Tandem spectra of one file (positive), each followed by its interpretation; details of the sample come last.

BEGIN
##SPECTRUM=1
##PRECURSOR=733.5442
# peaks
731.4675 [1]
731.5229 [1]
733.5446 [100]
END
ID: Tentative composition C38H78NaO11+. This ion alone may not settle the call. Observed at 8.2 min.

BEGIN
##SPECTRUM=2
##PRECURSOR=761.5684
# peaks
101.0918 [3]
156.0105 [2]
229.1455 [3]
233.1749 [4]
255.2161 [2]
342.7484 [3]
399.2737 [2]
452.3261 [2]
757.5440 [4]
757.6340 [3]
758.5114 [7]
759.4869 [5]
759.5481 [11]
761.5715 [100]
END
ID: Not annotated. Observed at 8.4 min.

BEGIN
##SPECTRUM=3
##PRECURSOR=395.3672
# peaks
81.0695 [6] [C6H9+]
95.0858 [3] [C7H11+]
119.0858 [3] [C9H11+]
131.0852 [4] [C10H11+]
133.1012 [8] [C10H13+]
145.1008 [12] [C11H13+]
147.1165 [6] [C11H15+]
159.1167 [12] [C12H15+]
161.1321 [4] [C12H17+]
173.1322 [4] [C13H17+]
213.1641 [3] [C16H21+ loss of C13H26]
241.1939 [3] [C18H25+ loss of C11H22]
255.2103 [3] [C19H27+ loss of C10H20]
395.3675 [100] [precursor]
END
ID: Tentative composition C29H47+. Likely class: Steroids and steroid derivatives. Observed at 8.2 min.
Candidates, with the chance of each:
  0.19 Ikshusterol, CCC(CCC(C)C1CCC2C3C(O)C=C4CC(O)CCC4(C)C3CCC12C)C(C)C as [M+H-2H2O]+
  0.04 Stigmast-4-ene-3,6-diol, CCC(CCC(C)C1CCC2C3CC(O)C4=CC(O)CCC4(C)C3CCC12C)C(C)C as [M+H-2H2O]+
  0.04 CCC(CCC(C)C1CCC2C3C=CC4=CC=CCC4(C)C3CCC12C)C(C)C as [M+H]+
  0.73 other

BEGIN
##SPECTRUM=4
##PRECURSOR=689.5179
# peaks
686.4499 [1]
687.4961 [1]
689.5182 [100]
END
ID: Tentative composition C36H74NaO10+. This ion alone may not settle the call. Observed at 8.3 min.

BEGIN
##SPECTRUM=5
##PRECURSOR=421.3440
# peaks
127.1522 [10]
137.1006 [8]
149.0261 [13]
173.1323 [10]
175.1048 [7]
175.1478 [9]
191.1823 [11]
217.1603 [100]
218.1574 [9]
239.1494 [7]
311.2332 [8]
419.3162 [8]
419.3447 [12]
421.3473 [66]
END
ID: Tentative composition C30H45O+. This scan alone may not settle the call. Observed at 8.5 min.

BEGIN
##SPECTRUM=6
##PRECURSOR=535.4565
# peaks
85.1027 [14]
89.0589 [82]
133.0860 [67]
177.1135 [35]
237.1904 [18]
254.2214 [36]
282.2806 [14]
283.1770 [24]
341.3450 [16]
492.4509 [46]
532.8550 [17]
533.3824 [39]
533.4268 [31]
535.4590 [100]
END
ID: Tentative composition C30H63O7+. This scan alone may not settle the call. Observed at 8.3 min.

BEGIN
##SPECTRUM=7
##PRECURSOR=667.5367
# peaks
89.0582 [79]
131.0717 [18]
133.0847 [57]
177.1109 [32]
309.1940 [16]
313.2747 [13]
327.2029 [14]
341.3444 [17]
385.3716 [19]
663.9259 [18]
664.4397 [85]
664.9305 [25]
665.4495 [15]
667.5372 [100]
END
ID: Tentative composition C36H75O10+. Observed at 8.3 min.

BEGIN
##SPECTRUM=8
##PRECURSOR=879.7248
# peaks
99.0804 [5] [C6H11O+]
215.1410 [6] [C13H20NaO+]
451.3532 [100] [C29H48NaO2+]
452.3622 [25]
453.3666 [6]
469.3654 [36]
470.3736 [11]
471.3771 [6]
492.3773 [7]
651.4360 [6]
875.6353 [11]
876.5941 [11]
877.5706 [9]
877.6243 [7]
END
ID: Tentative composition C58H96NaO4+. Likely class: Steroids and steroid derivatives. Observed at 8.4 min.

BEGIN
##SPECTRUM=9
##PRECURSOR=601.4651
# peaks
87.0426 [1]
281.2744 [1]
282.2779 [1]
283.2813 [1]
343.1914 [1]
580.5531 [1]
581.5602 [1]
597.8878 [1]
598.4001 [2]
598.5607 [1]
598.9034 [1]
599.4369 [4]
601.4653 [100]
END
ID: Tentative composition C32H66NaO8+. This ion alone may not settle the call. Observed at 8.3 min.

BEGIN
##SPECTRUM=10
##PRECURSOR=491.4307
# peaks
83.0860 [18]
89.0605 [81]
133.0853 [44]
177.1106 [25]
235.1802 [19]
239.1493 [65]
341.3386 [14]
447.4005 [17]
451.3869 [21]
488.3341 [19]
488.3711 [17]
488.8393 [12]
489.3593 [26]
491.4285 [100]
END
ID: Ion C28H59O6+, likely [M+H]+ of C28H58O6; structure open. Observed at 8.3 min.

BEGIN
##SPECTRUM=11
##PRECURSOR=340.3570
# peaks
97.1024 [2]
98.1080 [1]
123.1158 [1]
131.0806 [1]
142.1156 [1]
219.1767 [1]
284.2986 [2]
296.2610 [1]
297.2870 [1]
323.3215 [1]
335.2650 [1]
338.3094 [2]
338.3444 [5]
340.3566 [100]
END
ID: Composition C22H46NO+; not identified further. This scan alone may not settle the call. Observed at 8.4 min.

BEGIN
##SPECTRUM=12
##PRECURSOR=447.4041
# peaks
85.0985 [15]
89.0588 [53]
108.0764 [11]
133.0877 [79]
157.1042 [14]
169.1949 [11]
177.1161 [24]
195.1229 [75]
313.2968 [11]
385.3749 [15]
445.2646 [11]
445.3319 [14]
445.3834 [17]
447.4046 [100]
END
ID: Tentative composition C26H55O5+. Observed at 8.4 min.

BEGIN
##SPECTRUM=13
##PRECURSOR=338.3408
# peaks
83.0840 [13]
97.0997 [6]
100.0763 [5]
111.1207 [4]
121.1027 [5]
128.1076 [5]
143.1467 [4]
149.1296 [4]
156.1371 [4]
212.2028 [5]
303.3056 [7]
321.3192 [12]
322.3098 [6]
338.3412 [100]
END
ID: Tentative composition C22H44NO+. Observed at 8.3 min.

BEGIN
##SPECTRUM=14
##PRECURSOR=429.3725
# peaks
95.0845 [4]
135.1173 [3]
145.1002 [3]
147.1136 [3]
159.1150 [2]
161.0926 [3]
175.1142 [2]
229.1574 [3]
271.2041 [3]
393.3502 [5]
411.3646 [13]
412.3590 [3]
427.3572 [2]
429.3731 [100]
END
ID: Composition C29H49O2+; not identified further. Observed at 8.4 min.

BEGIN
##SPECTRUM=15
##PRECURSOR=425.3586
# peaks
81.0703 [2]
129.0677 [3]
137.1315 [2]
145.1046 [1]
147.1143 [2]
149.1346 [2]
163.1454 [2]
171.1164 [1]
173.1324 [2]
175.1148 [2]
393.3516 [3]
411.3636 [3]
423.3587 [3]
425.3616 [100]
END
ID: Small ions: 173.1324 C13H17+, 171.1164 C13H15+, 137.1315 C10H17+, 81.0703 C6H9+. Observed at 8.4 min.
